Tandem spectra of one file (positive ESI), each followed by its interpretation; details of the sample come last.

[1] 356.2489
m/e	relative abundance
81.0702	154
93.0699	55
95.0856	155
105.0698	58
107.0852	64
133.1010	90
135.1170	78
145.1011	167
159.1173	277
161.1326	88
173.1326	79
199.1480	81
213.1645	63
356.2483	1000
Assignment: By mass alone: 145.1011 C11H13+, 135.1170 C10H15+, 133.1010 C10H13+, 107.0852 C8H11+, 105.0698 C8H9+, 95.0856 C7H11+, 93.0699 C7H9+, 81.0702 C6H9+. No formula scored well. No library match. Observed at 279 s.

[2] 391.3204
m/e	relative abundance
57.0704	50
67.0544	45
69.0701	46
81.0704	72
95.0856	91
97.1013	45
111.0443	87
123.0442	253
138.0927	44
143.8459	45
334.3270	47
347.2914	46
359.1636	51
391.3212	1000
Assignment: Tentative composition C25H43O3+. Observed at 471 s.
Peak assignments: 391.3212: precursor | 123.0442: C7H7O2+ | 111.0443: C6H7O2+ | 97.1013: C7H13+ | 95.0856: C7H11+ | 81.0704: C6H9+ | 69.0701: C5H9+ | 67.0544: C5H7+ | 57.0704: C4H9+

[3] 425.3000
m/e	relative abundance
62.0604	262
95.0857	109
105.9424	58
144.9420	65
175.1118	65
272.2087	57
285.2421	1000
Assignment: Candidate ion formulas, none certain: C23H41N2O5+ (score 0.55, explains 82%). The first would be C23H40N2O5 as [M+H]+. Assuming C23H41N2O5+: fragment formulas: 285.2421 C17H33O3+, 175.1118 C12H15O+, 95.0857 C7H11+, 62.0604 C2H8NO+. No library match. Observed at 335 s.

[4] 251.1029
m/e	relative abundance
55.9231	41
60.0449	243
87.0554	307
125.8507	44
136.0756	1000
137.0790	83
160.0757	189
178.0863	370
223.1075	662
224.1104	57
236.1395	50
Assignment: Neutral losses: CO to 223.1075. Candidate ion formulas, none certain: C12H15N2O4+ (score 0.85, explains 77%). The first would be C12H14N2O4 as [M+H]+. Assuming C12H15N2O4+: fragment formulas: 223.1075 C11H15N2O3+, 178.0863 C10H12NO2+, 160.0757 C10H10NO+, 136.0756 C8H10NO+, 87.0554 C3H7N2O+, 60.0449 C2H6NO+. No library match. Observed at 147 s.

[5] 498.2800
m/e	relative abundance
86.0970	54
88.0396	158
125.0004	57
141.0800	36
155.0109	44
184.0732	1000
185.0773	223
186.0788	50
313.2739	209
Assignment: Tentatively the lipid LPS 16:0 (C22H44NO9P, [M+H]+). Observed at 368 s.
Peak assignments: 313.2739: C19H37O3+ (loss of C3H8NO6P) | 184.0732: C5H15NO4P+ | 155.0109: C3H8O5P+ | 125.0004: C2H6O4P+ | 88.0396: C3H6NO2+ | 86.0970: C5H12N+

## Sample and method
Organism: Rattus
Mass spectrometer: Q Exactive
Preparation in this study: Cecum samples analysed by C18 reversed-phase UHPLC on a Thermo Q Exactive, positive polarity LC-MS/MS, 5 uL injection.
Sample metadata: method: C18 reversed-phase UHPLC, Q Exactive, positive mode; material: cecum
Data set: SEED - Rat Cecum
MassIVE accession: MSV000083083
